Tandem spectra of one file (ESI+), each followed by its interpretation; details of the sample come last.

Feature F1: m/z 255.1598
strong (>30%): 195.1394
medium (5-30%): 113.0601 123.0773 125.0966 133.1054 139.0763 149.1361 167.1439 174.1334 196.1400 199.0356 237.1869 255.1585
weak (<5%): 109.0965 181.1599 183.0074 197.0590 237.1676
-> C14H23O4+; most likely C14H22O4 as [M+H]+. No structure assigned. This scan alone may not settle the call. RT = 6.4 min.
Peaks: 113.0601 C6H9O2+ loss of C8H14O2 | 125.0966 C8H13O+ loss of C6H10O3 | 139.0763 C8H11O2+ loss of C6H12O2 | 167.1439 C11H19O+ loss of C3H4O3 | 181.1599 C12H21O+ loss of C2H2O3 | 195.1394 C12H19O2+ loss of C2H4O2 | 255.1585 C14H23O4+ precursor

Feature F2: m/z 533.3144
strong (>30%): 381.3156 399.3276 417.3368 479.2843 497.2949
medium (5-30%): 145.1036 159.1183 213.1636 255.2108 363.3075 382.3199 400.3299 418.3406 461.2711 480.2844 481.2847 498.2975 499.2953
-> Tentatively 5b-Cyprinol sulfate, CC(CCCC(CO)COS(=O)(=O)O)C1CCC2C3C(O)CC4CC(O)CCC4(C)C3CC(O)C12C or a related isomer (C27H48O8S, [M+H]+). RT = 6.4 min

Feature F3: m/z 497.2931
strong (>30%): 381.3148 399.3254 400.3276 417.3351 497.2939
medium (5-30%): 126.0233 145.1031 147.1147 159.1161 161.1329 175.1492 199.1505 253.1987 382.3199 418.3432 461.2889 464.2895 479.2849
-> Composition C27H45O6S+; not identified further. Another ion of the same compound would help confirm this. RT = 6.4 min

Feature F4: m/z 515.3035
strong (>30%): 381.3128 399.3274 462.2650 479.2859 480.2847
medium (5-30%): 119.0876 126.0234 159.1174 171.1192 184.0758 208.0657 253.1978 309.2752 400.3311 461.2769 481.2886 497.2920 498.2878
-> C27H47O7S+; most likely C27H46O7S as [M+H]+. No structure assigned. RT = 6.4 min

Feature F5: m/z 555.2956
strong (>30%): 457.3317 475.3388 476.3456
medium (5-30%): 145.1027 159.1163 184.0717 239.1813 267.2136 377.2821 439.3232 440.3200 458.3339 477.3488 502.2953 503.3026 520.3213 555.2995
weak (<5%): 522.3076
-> Composition C27H48NaO8S+; not identified further. This scan alone may not settle the call. RT = 6.4 min

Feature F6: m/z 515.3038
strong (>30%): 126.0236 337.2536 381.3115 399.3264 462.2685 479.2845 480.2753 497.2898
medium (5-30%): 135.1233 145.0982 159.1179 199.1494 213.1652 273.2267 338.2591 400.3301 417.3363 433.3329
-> Ion formula probably C27H47O7S+. Much of the strong signal is not assigned to this ion. RT = 6.4 min

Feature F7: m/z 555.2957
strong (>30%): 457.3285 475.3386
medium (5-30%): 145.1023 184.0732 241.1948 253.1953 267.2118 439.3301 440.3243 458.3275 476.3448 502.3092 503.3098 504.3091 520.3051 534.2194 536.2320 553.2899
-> C27H48NaO8S+; most likely C27H48O8S as [M+Na]+. No structure assigned. RT = 6.4 min

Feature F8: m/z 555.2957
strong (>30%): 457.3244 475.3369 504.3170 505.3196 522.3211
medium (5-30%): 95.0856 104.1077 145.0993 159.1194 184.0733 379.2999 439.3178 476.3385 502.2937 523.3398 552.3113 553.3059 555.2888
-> Ion formula probably C27H48NaO8S+. RT = 6.5 min

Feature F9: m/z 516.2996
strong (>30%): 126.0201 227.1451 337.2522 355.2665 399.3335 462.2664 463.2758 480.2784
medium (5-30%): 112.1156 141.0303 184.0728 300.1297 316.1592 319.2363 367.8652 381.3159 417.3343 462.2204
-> Tentatively Taurocholic acid, CC(CCC(=O)NCCS(=O)(=O)O)C1CCC2C3C(O)CC4CC(O)CCC4(C)C3CC(O)C12C or a related isomer (C26H45NO7S, [M+H]+). RT = 6.5 min

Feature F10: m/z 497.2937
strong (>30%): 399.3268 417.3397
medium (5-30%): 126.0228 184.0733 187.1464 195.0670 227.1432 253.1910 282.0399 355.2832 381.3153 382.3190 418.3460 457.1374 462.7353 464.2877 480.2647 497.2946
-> Ion formula probably C27H45O6S+. May be an in-source fragment. RT = 6.5 min

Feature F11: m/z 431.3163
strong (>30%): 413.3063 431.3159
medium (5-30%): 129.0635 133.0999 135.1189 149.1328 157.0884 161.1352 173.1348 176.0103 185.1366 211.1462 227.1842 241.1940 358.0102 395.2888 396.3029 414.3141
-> Low-mass fragments fit 149.1328 C11H17+. Ranked ion formulas (unconfirmed): C27H43O4+ (28% of fragment height). RT = 6.5 min

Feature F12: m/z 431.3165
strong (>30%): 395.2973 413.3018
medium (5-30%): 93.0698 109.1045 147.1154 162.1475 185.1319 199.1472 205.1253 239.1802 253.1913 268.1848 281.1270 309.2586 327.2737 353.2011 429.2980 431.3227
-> Neutral losses: 2 H2O to 395.2973. Low-mass fragments fit 93.0698 C7H9+. RT = 6.5 min

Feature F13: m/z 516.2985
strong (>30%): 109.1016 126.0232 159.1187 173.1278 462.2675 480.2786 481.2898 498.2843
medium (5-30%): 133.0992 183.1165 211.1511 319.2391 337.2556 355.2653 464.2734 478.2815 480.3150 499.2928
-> C26H46NO7S+; most likely C26H45NO7S as [M+H]+. No structure assigned. RT = 6.5 min

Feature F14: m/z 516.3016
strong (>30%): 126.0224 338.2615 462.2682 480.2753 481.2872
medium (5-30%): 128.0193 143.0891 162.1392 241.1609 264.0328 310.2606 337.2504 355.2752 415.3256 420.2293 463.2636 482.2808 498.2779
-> Ion formula probably C22H46NO12+. This spectrum alone may not be enough to confirm it. RT = 6.5 min

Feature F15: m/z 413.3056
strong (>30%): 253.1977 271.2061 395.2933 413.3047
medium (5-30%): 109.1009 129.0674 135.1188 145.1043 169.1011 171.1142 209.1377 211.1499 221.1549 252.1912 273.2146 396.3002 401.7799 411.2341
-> No confident match or formula. RT = 6.6 min

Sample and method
Sample origin: Mus musculus
MS platform: maXis 4G
Preparation in this study: Plasma extracted with 100% methanol, lyophilized, resuspended in 50:50 methanol:water; undiluted and 10x dilution injected; LC-MS/MS on maXis 4G qTOF.
Material: portal vein blood plasma
Setting: germ-free
Extract: methanol
Dose: undiluted
Data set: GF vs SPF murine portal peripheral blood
